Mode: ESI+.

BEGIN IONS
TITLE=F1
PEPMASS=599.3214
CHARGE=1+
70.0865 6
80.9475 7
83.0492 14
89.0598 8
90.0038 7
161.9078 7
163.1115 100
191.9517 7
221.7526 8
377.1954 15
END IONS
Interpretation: Small ions: 163.1115 C11H15O+, 89.0598 C4H9O2+, 83.0492 C5H7O+. Candidate ion formulas, none certain: C34H47O9+ 0.40; C29H52NaO9S+ 0.35. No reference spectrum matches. Retention 7.9 min.

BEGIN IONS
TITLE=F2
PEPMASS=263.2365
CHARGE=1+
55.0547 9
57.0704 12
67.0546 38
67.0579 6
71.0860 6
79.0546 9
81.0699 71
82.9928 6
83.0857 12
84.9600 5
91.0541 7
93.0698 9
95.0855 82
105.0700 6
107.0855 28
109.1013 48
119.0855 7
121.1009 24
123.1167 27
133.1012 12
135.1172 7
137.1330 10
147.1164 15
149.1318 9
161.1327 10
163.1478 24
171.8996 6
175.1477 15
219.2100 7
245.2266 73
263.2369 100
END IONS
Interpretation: Ion formula C18H31O+; adduct and structure open. Likely class: Fatty Acyls. Retention 7.9 min.
Peaks: 55.0547 = C4H7+; 57.0704 = C4H9+; 67.0546 = C5H7+; 71.0860 = C5H11+; 79.0546 = C6H7+; 81.0699 = C6H9+; 83.0857 = C6H11+; 91.0541 = C7H7+; 93.0698 = C7H9+; 95.0855 = C7H11+; 105.0700 = C8H9+; 107.0855 = C8H11+; 109.1013 = C8H13+; 119.0855 = C9H11+; 121.1009 = C9H13+; 123.1167 = C9H15+; 133.1012 = C10H13+; 135.1172 = C10H15+; 137.1330 = C10H17+; 147.1164 = C11H15+; 149.1318 = C11H17+; 161.1327 = C12H17+; 163.1478 = C12H19+; 175.1477 = C13H19+ (C5H12O lost); 219.2100 = C16H27+ (C2H4O lost); 245.2266 = C18H29+ (H2O lost); 263.2369 = precursor

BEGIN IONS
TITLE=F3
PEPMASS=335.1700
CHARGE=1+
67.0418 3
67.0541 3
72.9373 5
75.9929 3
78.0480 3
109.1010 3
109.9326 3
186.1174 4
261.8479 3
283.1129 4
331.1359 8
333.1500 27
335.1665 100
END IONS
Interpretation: Small ions: 109.1010 C8H13+, 67.0541 C5H7+. Formula: undetermined. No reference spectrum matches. Retention 7.9 min.

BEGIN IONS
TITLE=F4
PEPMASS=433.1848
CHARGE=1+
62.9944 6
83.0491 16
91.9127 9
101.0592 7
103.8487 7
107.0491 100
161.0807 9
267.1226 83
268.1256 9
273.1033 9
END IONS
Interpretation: Likely formula C23H28O8 ([M+H]+, ion C23H29O8+). Retention 8.0 min.
Structure candidates for C23H28O8 [M+H]+, most likely first: O=C(CCc1ccc(O)cc1)OCC(CO)(CO)COC(=O)CCc1ccc(O)cc1 (in silico), p=21%; not listed, p=79%
Peaks: 83.0491 = C5H7O+; 101.0592 = C5H9O2+; 107.0491 = C7H7O+; 161.0807 = C7H13O4+; 267.1226 = C14H19O5+

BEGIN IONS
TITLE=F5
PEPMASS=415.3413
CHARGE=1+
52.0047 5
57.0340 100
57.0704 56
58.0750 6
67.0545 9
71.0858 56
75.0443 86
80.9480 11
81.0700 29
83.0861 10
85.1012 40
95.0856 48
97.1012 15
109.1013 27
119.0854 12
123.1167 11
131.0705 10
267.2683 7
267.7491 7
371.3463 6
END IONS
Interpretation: Likely formula C24H46O5 ([M+H]+, ion C24H47O5+). Likely class: Glycerolipids. Retention 8.1 min.
Structure candidates for C24H48O6 [M+H-H2O]+, most likely first: 3-(2,3-Dihydroxypropoxy)-2-hydroxypropyl stearate, CCCCCCCCCCCCCCCCCC(=O)OCC(O)COCC(O)CO, p=11%; [2-(2,3-dihydroxypropoxy)-3-hydroxypropyl] octadecanoate, CCCCCCCCCCCCCCCCCC(=O)OCC(CO)OCC(O)CO, p=3%; not listed, p=86%
Peaks: 57.0340 = C3H5O+; 57.0704 = C4H9+; 67.0545 = C5H7+; 71.0858 = C5H11+; 75.0443 = C3H7O2+; 81.0700 = C6H9+; 83.0861 = C6H11+; 85.1012 = C6H13+; 95.0856 = C7H11+; 97.1012 = C7H13+; 109.1013 = C8H13+; 119.0854 = C9H11+; 123.1167 = C9H15+; 131.0705 = C6H11O3+; 267.2683 = C18H35O+

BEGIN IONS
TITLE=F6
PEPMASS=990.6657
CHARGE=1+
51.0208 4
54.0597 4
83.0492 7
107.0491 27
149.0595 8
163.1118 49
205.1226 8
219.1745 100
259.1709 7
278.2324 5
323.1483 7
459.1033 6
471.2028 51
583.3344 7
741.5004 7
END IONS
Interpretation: Small ions: 163.1118 C11H15O+, 107.0491 C7H7O+, 83.0492 C5H7O+. Formula: undetermined. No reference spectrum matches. Retention 9.6 min.

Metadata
Organism or sample type: Homo sapiens
Mass spectrometer: Q Exactive
Study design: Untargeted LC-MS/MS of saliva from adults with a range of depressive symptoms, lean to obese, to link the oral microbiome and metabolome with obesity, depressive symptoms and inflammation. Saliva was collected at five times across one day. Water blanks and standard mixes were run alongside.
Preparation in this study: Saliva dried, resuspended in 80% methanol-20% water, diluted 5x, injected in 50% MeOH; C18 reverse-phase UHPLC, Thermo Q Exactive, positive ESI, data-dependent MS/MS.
Extract: 80% methanol
Time: 19:00 h
Material: saliva
Study: SEED - Saliva Dataset
